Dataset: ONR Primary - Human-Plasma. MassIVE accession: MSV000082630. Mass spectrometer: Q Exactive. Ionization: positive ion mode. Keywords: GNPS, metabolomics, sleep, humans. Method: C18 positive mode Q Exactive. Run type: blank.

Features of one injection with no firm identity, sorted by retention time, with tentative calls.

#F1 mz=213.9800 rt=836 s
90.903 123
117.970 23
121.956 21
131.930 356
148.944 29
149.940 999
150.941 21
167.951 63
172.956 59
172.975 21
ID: Likely inorganic or metal-containing ion. Estimated probability 0.80.

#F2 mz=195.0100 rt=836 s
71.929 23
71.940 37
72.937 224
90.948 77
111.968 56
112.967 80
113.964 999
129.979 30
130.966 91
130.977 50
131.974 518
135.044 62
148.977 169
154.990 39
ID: Likely inorganic or metal-containing ion. Estimated probability 0.80.

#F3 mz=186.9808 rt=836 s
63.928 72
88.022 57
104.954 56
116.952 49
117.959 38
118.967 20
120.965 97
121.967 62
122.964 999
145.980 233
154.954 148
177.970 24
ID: Likely inorganic or metal-containing ion. Estimated probability 0.80.

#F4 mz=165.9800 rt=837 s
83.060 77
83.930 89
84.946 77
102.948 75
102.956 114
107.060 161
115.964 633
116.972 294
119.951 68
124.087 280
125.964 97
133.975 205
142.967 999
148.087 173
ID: Likely inorganic or metal-containing ion. Estimated probability 0.80.

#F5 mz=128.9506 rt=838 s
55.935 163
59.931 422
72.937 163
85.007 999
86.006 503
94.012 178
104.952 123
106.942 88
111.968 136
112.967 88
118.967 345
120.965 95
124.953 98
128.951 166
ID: Likely inorganic or metal-containing ion. Estimated probability 0.80.

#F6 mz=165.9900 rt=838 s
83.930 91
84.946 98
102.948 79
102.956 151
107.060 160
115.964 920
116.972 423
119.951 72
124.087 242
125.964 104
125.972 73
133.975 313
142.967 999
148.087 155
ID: Likely inorganic or metal-containing ion. Estimated probability 0.80.

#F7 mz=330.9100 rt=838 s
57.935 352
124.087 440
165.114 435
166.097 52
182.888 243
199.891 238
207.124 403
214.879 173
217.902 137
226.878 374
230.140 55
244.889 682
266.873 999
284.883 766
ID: Likely inorganic or metal-containing ion. Estimated probability 0.80.

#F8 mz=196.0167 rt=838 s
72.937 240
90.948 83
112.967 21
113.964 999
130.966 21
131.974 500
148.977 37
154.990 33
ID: Likely inorganic or metal-containing ion. Estimated probability 0.80.

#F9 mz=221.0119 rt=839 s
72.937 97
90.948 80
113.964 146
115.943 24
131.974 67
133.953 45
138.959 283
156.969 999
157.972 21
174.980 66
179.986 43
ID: Likely inorganic or metal-containing ion. Estimated probability 0.80.

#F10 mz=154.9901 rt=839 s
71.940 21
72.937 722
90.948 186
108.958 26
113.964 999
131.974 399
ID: Likely inorganic or metal-containing ion. Estimated probability 0.80.

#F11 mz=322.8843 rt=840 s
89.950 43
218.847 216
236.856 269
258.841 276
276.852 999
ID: Likely inorganic or metal-containing ion. Estimated probability 0.65.

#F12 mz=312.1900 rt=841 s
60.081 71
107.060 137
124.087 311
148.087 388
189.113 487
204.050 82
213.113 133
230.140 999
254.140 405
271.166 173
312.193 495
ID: Not annotated.

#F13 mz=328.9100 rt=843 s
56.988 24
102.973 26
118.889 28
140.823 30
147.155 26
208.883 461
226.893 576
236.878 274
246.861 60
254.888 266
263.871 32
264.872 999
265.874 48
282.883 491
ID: Likely inorganic or metal-containing ion. Estimated probability 0.80.

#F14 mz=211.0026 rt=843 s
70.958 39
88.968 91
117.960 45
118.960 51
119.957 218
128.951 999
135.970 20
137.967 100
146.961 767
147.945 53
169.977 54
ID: Likely inorganic or metal-containing ion. Estimated probability 0.80.

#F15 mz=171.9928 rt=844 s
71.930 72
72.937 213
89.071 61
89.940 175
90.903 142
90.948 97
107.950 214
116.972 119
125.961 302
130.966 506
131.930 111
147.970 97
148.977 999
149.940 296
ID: Likely inorganic or metal-containing ion. Estimated probability 0.80.

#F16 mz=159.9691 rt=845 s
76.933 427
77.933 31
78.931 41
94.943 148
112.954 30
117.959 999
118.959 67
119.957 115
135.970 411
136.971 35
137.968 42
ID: Likely inorganic or metal-containing ion. Estimated probability 0.80.

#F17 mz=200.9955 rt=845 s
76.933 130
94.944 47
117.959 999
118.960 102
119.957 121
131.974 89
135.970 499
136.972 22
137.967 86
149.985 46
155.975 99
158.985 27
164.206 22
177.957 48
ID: Likely inorganic or metal-containing ion. Estimated probability 0.80.

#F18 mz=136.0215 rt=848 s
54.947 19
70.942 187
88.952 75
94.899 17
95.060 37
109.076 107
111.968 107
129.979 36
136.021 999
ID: Likely inorganic or metal-containing ion. Estimated probability 0.80.

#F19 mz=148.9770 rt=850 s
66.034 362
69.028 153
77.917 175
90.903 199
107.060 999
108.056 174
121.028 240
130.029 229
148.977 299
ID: Likely inorganic or metal-containing ion. A better scan would help confirm this. Estimated probability 0.78.

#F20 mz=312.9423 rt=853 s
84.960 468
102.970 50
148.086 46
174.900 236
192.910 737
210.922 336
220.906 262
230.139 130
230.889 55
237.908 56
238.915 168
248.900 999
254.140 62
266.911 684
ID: Likely inorganic or metal-containing ion. Estimated probability 0.80.

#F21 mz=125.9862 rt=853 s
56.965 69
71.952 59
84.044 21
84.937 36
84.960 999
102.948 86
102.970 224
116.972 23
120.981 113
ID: Likely inorganic or metal-containing ion. Estimated probability 0.80.

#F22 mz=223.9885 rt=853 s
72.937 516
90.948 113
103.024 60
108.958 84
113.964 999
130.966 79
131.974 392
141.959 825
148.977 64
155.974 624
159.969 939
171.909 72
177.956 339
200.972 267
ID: Likely inorganic or metal-containing ion. Estimated probability 0.80.

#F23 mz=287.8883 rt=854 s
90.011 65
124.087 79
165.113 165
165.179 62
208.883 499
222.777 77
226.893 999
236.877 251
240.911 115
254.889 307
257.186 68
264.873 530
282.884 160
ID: Likely inorganic or metal-containing ion. Estimated probability 0.80.

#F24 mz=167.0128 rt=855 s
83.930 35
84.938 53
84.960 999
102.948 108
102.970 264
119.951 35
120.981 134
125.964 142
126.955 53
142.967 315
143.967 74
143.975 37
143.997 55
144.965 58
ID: Likely inorganic or metal-containing ion. Estimated probability 0.80.

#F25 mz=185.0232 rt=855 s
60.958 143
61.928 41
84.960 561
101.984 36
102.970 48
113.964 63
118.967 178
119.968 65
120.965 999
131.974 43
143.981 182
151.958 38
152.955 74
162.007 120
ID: Likely inorganic or metal-containing ion. Estimated probability 0.80.

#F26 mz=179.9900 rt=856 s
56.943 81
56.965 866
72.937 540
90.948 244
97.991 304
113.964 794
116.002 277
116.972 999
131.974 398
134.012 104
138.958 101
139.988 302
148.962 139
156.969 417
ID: Likely inorganic or metal-containing ion. Estimated probability 0.80.

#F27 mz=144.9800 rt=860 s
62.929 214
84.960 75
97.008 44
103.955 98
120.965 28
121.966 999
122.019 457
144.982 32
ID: Likely inorganic or metal-containing ion. Estimated probability 0.80.

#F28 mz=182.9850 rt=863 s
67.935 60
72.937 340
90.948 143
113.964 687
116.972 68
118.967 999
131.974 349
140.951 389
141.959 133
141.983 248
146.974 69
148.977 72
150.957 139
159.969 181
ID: Likely inorganic or metal-containing ion. Estimated probability 0.80.

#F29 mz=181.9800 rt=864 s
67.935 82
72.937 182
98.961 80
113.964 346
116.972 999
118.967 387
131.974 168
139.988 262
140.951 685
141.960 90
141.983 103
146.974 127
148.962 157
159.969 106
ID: Likely inorganic or metal-containing ion. Estimated probability 0.80.
